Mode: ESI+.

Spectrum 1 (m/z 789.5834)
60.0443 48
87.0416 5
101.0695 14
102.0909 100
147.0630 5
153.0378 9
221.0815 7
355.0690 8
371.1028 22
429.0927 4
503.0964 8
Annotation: Fragments with one fitting formula: 101.0695 C4H9N2O+, 60.0443 C2H6NO+. Retention 482 s.

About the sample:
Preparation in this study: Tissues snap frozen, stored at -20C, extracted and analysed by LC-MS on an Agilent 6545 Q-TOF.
Run type: standard
Material: nortrilobolide
Study: Thapsia Chemical Defense
MassIVE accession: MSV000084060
